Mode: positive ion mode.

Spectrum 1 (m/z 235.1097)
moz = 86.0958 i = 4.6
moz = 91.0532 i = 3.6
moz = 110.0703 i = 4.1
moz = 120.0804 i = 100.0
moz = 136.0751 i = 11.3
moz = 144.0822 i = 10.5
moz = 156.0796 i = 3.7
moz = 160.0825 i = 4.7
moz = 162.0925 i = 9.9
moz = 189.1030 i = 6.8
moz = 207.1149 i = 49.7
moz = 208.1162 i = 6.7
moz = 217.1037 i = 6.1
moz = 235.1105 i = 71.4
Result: Losses from the precursor: CO to 207.1149. Ranked ion formulas (unconfirmed): C9H19N2O3S+, score 0.17. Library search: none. Retention 1.0 min.

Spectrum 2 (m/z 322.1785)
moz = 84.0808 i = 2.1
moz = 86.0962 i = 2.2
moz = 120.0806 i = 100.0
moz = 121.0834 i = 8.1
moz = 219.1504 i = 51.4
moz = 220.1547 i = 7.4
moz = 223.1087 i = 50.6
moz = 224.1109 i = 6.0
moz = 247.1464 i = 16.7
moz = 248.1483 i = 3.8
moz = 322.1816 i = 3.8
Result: Likely Val-Phe-Gly, CC(C)C(N)C(=O)NC(Cc1ccccc1)C(=O)NCC(=O)O or a close isomer (C16H23N3O4, [M+H]+). Class: Polypeptides. Retention 0.9 min.
Annotated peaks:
120.0806: C8H10N+
219.1504: C13H19N2O+
223.1087: C11H15N2O3+ loss of C5H9NO
Candidates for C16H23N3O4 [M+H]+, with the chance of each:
Val-Phe-Gly, CC(C)C(N)C(=O)NC(Cc1ccccc1)C(=O)NCC(=O)O: 0.79
none of these: 0.21

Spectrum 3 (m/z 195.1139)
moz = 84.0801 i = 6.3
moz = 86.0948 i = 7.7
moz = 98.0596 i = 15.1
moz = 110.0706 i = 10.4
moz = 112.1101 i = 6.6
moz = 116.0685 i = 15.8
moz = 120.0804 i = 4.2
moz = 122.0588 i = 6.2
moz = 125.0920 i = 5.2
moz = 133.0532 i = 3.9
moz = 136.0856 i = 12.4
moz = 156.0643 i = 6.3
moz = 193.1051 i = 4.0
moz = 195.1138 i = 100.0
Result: The ion is C10H15N2O2+. This scan alone may not settle the call. Retention 0.9 min.

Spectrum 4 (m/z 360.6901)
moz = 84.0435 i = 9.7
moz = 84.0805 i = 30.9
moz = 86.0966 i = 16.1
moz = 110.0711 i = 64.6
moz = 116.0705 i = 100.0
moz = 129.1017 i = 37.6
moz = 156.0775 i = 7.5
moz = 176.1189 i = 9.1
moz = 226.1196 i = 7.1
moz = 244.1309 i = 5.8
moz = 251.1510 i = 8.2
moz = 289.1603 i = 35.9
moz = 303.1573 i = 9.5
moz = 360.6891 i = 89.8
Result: Low-mass fragments fit 116.0705 C5H10NO2+, 86.0966 C5H12N+, 84.0805 C5H10N+. Often a marker: 86.0966 (leucine or isoleucine immonium), 84.0805 (lysine or pipecolate immonium); isomers are possible. No confident formula. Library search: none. Retention 0.9 min.

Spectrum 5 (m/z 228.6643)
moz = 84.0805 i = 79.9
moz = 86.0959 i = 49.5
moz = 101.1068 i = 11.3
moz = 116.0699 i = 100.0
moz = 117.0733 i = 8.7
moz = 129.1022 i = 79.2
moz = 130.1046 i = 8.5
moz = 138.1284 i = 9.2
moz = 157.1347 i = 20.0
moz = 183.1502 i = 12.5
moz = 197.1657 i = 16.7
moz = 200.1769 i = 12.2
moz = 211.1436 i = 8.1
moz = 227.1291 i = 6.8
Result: No confident formula. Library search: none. Retention 1.0 min.

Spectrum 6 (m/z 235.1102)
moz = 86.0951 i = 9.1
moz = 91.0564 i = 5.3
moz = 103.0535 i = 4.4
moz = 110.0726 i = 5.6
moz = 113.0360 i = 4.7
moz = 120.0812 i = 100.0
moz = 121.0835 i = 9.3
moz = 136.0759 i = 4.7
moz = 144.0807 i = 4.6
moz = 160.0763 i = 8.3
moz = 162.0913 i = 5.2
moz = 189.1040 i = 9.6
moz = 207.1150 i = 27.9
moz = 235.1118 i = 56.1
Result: Losses from the precursor: CO to 207.1150. Low-mass fragments fit 120.0812 C8H10N+, 86.0951 C5H12N+. Often a marker: 120.0812 (phenylalanine immonium); isomers are possible. Ranked ion formulas (unconfirmed): C9H19N2O3S+, score 0.43; C12H15N2O3+, score 0.32. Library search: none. Retention 0.9 min.

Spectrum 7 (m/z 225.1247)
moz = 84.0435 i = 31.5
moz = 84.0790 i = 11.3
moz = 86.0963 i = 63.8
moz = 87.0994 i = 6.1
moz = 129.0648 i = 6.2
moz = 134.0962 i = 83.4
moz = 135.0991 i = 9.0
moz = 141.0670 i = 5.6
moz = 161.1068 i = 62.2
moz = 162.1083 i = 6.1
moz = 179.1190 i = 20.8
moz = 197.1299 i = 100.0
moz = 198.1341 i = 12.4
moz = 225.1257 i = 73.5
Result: Losses from the precursor: CO to 197.1299, CH2O2 to 179.1190, CH2O2 + H2O to 161.1068. Ranked ion formulas (unconfirmed): C11H17N2O3+, score 0.79. Top candidate: [M+H]+ of C11H16N2O3. Under C11H17N2O3+: fragments: 197.1299 C10H17N2O2+, 179.1190 C10H15N2O+, 161.1068 C10H13N2+, 141.0670 C6H9N2O2+, 134.0962 C9H12N+, 129.0648 C5H9N2O2+, 86.0963 C5H12N+, 84.0790 C5H10N+, 84.0435 C4H6NO+. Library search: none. Retention 1.0 min.

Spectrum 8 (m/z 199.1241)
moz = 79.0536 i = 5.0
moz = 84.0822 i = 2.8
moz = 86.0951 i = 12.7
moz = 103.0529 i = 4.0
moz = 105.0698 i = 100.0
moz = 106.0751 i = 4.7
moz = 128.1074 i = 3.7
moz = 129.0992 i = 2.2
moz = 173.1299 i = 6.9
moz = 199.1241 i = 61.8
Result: Ranked ion formulas (unconfirmed): C13H15N2+, score 0.62. Top candidate: [M+H]+ of C13H14N2. Under C13H15N2+: assigned ions: 105.0698 C8H9+, 103.0529 C8H7+, 79.0536 C6H7+. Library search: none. Retention 0.8 min.

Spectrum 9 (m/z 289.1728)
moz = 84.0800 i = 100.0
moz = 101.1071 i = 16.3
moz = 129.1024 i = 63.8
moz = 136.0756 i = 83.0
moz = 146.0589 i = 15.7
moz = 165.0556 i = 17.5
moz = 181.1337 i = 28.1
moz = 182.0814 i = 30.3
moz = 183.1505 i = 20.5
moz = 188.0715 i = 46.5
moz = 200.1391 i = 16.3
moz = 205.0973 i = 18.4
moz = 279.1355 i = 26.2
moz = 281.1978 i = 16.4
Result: Low-mass fragments fit 101.1071 C5H13N2+, 84.0800 C5H10N+. Often a marker: 84.0800 (lysine or pipecolate immonium); isomers are possible. No confident formula. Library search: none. Retention 1.0 min.

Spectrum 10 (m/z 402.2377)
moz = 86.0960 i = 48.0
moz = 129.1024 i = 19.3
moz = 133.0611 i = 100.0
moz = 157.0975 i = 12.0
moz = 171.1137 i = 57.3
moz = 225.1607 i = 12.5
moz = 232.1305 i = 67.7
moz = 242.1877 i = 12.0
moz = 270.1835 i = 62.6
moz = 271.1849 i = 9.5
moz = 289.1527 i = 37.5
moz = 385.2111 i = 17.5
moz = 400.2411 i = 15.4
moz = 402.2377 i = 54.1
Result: C17H32N5O6+; most likely C17H31N5O6 as [M+H]+. No structure assigned. Retention 0.8 min.
Annotated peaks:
86.0960: C5H12N+
129.1024: C6H13N2O+
133.0611: C4H9N2O3+
157.0975: C7H13N2O2+
171.1137: C8H15N2O2+
225.1607: C12H21N2O2+
385.2111: C17H29N4O6+ loss of NH3
402.2377: precursor

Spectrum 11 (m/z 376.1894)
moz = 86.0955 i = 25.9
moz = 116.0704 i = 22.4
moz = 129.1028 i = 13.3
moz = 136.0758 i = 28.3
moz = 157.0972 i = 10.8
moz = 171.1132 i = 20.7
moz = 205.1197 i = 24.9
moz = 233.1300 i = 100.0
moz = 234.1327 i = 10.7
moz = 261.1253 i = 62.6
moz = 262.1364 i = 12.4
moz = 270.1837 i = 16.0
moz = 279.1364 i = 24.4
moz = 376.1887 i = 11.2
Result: [M+H]+ of C19H25N3O5; a weak lead is Pro-Tyr-Pro, O=C(NC(Cc1ccc(O)cc1)C(=O)N1CCCC1C(=O)O)C1CCCN1 or something close to it. Retention 0.9 min.
Annotated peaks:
86.0955: C5H12N+
116.0704: C5H10NO2+
129.1028: C6H13N2O+
136.0758: C8H10NO+
157.0972: C7H13N2O2+
171.1132: C8H15N2O2+
262.1364: C10H20N3O5+
270.1837: C18H24NO+
376.1887: precursor
Candidates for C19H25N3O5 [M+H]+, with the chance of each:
Pro-Tyr-Pro, O=C(NC(Cc1ccc(O)cc1)C(=O)N1CCCC1C(=O)O)C1CCCN1: 0.17
none of these: 0.83

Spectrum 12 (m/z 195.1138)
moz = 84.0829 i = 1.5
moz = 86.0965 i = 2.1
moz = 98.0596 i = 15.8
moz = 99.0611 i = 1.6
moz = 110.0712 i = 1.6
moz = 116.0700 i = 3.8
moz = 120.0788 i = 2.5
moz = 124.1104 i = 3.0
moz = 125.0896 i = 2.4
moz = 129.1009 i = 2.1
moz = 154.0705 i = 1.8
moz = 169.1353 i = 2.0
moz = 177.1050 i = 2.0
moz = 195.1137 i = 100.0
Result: The ion is C10H15N2O2+. This scan alone may not settle the call. Retention 0.9 min.
Annotated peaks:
86.0965: C5H12N+
98.0596: C5H8NO+ loss of C5H7NO
116.0700: C5H10NO2+ loss of C5H5N
124.1104: C8H14N+ loss of C2HNO2
129.1009: C6H13N2O+ loss of C4H2O
195.1137: precursor

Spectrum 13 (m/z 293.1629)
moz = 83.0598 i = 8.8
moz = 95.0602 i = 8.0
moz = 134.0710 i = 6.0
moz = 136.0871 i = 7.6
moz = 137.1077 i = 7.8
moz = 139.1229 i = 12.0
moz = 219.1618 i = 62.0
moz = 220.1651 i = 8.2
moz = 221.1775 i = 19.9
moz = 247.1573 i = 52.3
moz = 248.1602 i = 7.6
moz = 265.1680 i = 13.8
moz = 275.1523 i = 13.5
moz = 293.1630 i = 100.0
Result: The ion is C14H21N4O3+. Class: Carboxylic acids and derivatives. Retention 0.8 min.
Annotated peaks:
83.0598: C4H7N2+
95.0602: C5H7N2+
134.0710: C7H8N3+
136.0871: C7H10N3+
137.1077: C8H13N2+
139.1229: C8H15N2+
221.1775: C12H21N4+ loss of C2O3
247.1573: C13H19N4O+ loss of CH2O2
265.1680: C13H21N4O2+ loss of CO
275.1523: C14H19N4O2+ loss of H2O
293.1630: precursor
Candidates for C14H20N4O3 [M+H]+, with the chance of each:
CC(C)CC1NC=CN(C(Cc2cnc[nH]2)C(=O)O)C1=O (in silico): 0.10
none of these: 0.90

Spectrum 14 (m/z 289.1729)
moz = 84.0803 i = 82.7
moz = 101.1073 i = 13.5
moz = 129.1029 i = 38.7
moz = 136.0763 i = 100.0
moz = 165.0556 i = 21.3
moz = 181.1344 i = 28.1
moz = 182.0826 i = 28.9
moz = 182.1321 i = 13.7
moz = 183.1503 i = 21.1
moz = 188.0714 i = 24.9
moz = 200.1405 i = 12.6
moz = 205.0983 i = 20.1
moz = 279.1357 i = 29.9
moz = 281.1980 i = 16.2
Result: Low-mass fragments fit 101.1073 C5H13N2+, 84.0803 C5H10N+. Often a marker: 84.0803 (lysine or pipecolate immonium); isomers are possible. No confident formula. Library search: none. Retention 1.0 min.

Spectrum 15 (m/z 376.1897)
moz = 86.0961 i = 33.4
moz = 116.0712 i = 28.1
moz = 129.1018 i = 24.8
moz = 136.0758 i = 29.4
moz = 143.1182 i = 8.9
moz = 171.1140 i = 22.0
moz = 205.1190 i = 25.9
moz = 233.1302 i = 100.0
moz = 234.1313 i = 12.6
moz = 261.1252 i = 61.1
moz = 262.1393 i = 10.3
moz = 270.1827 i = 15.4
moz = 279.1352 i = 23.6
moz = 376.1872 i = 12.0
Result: [M+H]+ of C19H25N3O5; a weak lead is Pro-Tyr-Pro, O=C(NC(Cc1ccc(O)cc1)C(=O)N1CCCC1C(=O)O)C1CCCN1 or something close to it. Retention 0.9 min.
Annotated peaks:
86.0961: C5H12N+
116.0712: C5H10NO2+
129.1018: C6H13N2O+
136.0758: C8H10NO+
143.1182: C7H15N2O+
171.1140: C8H15N2O2+
205.1190: C8H17N2O4+
262.1393: C10H20N3O5+
279.1352: C14H19N2O4+ loss of C5H7NO
376.1872: precursor
Candidates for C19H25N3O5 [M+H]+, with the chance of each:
Pro-Tyr-Pro, O=C(NC(Cc1ccc(O)cc1)C(=O)N1CCCC1C(=O)O)C1CCCN1: 0.17
none of these: 0.83

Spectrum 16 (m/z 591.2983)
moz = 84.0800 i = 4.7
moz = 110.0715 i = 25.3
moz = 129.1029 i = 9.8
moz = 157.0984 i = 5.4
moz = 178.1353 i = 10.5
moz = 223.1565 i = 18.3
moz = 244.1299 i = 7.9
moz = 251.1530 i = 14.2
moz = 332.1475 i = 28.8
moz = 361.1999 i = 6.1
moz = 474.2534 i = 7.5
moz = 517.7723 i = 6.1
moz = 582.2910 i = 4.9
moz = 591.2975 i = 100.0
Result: Low-mass fragments fit 84.0800 C5H10N+. Often a marker: 84.0800 (lysine or pipecolate immonium); isomers are possible. No confident formula. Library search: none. Retention 0.9 min.

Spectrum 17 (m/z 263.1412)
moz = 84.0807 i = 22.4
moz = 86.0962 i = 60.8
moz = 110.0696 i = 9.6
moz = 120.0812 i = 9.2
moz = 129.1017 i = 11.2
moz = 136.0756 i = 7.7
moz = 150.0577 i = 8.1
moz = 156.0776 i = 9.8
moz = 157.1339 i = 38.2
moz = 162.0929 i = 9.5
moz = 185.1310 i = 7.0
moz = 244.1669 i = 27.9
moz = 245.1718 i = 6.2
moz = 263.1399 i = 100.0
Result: C11H23N2O3S+; most likely C11H22N2O3S as [M+H]+. No structure assigned. Class: Carboxylic acids and derivatives. This scan alone may not settle the call. Retention 0.9 min.
Annotated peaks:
84.0807: C5H10N+
86.0962: C5H12N+
120.0812: C8H10N+
129.1017: C6H13N2O+
136.0756: C8H10NO+
150.0577: C5H12NO2S+
157.1339: C8H17N2O+
162.0929: C7H16NOS+
263.1399: precursor

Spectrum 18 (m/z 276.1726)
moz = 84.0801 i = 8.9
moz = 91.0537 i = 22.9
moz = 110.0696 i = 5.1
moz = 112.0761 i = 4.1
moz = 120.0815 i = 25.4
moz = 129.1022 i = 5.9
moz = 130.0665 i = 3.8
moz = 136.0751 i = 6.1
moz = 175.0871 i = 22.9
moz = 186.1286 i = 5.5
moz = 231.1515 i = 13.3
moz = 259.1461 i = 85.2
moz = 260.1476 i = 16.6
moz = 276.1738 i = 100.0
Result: Losses from the precursor: NH3 to 259.1461, CH3NO to 231.1515. Low-mass fragments fit 84.0801 C5H10N+. Ranked ion formulas (unconfirmed): C15H22N3O2+, score 0.35. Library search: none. Retention 0.8 min.

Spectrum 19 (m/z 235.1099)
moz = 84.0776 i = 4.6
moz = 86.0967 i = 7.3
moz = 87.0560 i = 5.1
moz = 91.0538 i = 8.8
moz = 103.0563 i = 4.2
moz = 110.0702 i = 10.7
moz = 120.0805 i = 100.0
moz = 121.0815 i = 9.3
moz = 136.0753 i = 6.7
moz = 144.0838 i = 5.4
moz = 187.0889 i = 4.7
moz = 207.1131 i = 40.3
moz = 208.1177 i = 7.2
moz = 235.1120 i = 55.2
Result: Losses from the precursor: CO to 207.1131. Low-mass fragments fit 87.0560 C3H7N2O+, 86.0967 C5H12N+. No confident formula. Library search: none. Retention 1.0 min.

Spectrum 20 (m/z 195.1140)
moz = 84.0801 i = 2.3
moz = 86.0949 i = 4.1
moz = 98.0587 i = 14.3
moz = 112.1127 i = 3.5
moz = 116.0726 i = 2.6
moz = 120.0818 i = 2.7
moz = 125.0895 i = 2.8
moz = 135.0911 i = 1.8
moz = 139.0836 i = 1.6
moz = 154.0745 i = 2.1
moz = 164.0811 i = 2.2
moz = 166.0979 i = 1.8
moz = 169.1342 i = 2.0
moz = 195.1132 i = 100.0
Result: Best ion formula, uncertain: C10H15N2O2+. Retention 0.9 min.
Annotated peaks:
84.0801: C5H10N+
86.0949: C5H12N+
98.0587: C5H8NO+ loss of C5H7NO
112.1127: C7H14N+ loss of C3HNO2
120.0818: C8H10N+ loss of C2H5NO2
135.0911: C8H11N2+ loss of C2H4O2
195.1132: precursor

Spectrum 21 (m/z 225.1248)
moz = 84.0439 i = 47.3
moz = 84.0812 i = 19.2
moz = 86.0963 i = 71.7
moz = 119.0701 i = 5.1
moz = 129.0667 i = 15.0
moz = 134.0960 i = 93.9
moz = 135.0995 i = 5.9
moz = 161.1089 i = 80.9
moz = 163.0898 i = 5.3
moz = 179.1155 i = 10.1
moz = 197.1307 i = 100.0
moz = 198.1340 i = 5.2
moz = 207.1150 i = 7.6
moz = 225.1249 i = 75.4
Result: C11H17N2O3+; most likely C11H16N2O3 as [M+H]+. No structure assigned. Class: Carboxylic acids and derivatives. Retention 1.0 min.
Annotated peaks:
84.0439: C4H6NO+
84.0812: C5H10N+
86.0963: C5H12N+
119.0701: C5H11O3+
129.0667: C5H9N2O2+ loss of C6H8O
134.0960: C9H12N+ loss of C2H5NO3
225.1249: precursor

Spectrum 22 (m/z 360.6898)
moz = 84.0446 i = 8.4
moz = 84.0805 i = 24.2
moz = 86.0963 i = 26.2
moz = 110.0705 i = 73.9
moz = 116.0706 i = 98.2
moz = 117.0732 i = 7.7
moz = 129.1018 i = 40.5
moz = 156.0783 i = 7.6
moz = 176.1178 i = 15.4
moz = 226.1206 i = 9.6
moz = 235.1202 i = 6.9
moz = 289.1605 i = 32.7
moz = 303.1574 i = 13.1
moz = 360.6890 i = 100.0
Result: Low-mass fragments fit 116.0706 C5H10NO2+, 86.0963 C5H12N+, 84.0805 C5H10N+, 84.0446 C4H6NO+. Often a marker: 86.0963 (leucine or isoleucine immonium), 84.0805 (lysine or pipecolate immonium); isomers are possible. No confident formula. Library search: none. Retention 0.9 min.

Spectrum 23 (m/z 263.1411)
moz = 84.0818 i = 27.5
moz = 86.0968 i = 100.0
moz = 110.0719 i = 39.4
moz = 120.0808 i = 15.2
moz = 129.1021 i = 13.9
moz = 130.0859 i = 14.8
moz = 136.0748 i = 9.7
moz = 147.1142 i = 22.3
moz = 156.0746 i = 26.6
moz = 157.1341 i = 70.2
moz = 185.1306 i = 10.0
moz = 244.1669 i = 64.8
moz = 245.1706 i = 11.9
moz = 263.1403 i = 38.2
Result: C11H23N2O3S+; most likely C11H22N2O3S as [M+H]+. No structure assigned. Class: Carboxylic acids and derivatives. This scan alone may not settle the call. Retention 0.9 min.
Annotated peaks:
84.0818: C5H10N+
86.0968: C5H12N+
120.0808: C8H10N+
129.1021: C6H13N2O+
130.0859: C6H12NO2+
136.0748: C8H10NO+
157.1341: C8H17N2O+
263.1403: precursor

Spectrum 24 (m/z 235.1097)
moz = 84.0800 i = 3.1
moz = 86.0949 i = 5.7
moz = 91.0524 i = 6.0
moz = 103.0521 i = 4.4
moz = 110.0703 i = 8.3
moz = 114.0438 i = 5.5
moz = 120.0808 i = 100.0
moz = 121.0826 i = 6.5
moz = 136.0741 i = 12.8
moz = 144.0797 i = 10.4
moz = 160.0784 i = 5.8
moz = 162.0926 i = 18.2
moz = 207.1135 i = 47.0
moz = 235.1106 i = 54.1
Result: Losses from the precursor: CO to 207.1135. Low-mass fragments fit 120.0808 C8H10N+, 86.0949 C5H12N+. Often a marker: 120.0808 (phenylalanine immonium); isomers are possible. Ranked ion formulas (unconfirmed): C12H15N2O3+, score 0.20. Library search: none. Retention 1.0 min.

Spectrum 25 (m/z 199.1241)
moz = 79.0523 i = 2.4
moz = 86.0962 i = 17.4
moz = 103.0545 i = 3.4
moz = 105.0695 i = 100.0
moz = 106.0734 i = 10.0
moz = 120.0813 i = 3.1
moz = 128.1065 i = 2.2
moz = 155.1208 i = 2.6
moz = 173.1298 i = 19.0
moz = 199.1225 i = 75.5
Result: Low-mass fragments fit 86.0962 C5H12N+. Often a marker: 86.0962 (leucine or isoleucine immonium); isomers are possible. Ranked ion formulas (unconfirmed): C13H15N2+, score 0.55. Top candidate: [M+H]+ of C13H14N2. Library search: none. Retention 0.8 min.

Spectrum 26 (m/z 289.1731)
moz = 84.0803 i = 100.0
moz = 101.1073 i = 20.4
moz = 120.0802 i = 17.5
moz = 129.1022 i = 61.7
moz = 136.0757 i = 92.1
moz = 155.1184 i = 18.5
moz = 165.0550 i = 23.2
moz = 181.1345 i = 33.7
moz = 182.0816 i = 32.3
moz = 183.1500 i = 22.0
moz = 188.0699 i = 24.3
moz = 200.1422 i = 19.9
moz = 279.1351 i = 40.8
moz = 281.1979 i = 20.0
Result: Low-mass fragments fit 101.1073 C5H13N2+, 84.0803 C5H10N+. Often a marker: 84.0803 (lysine or pipecolate immonium); isomers are possible. No confident formula. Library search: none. Retention 1.0 min.

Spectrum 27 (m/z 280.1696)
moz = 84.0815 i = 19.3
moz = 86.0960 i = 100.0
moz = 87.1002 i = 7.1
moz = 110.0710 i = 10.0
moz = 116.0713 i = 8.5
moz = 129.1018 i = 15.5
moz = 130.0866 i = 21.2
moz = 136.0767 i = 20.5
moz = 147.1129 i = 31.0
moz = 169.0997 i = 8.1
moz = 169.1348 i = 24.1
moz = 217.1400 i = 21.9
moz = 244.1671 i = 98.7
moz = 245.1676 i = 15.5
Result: Low-mass fragments fit 169.1348 C9H17N2O+, 116.0713 C5H10NO2+, 86.0960 C5H12N+, 84.0815 C5H10N+. Often a marker: 86.0960 (leucine or isoleucine immonium), 84.0815 (lysine or pipecolate immonium); isomers are possible. Ranked ion formulas (unconfirmed): C11H26N3O3S+, score 0.13. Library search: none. Retention 0.8 min.

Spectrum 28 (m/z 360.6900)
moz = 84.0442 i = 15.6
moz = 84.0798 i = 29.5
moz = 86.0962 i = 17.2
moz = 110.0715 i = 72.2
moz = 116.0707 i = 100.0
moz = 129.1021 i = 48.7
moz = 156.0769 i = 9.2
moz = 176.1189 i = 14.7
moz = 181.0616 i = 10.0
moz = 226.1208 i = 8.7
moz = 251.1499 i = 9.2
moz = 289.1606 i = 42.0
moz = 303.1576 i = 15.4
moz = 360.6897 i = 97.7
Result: Low-mass fragments fit 116.0707 C5H10NO2+, 86.0962 C5H12N+, 84.0798 C5H10N+. Often a marker: 86.0962 (leucine or isoleucine immonium), 84.0798 (lysine or pipecolate immonium); isomers are possible. No confident formula. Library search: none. Retention 0.9 min.

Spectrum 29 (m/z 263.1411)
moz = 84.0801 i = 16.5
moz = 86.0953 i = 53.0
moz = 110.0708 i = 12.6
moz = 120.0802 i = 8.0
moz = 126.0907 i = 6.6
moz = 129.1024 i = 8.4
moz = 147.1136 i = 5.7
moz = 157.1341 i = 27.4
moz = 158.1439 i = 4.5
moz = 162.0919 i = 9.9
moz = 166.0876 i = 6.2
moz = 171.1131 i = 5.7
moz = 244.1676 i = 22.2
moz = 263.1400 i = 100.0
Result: [M+H]+ of C11H22N2O3S; a weak lead is H-Ile-Met-OH, CCC(C)C(N)C(=O)NC(CCSC)C(=O)O or something close to it. Class: Carboxylic acids and derivatives. This scan alone may not settle the call. Retention 0.9 min.
Annotated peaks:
84.0801: C5H10N+
86.0953: C5H12N+
120.0802: C8H10N+
126.0907: C7H12NO+
129.1024: C6H13N2O+
147.1136: C6H15N2O2+
157.1341: C8H17N2O+
162.0919: C10H12NO+
166.0876: C6H16NO2S+ loss of C5H7NO
171.1131: C8H15N2O2+ loss of C3H8OS
263.1400: precursor

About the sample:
Species: Escherichia coli
MS platform: maXis 4G
Extract: solid-phase extraction, methanol eluate
Material: culture supernatant
Medium: tryptic soy broth
Data set: AMG Bloom Attack
Tags: bacteria, cultures, bloom
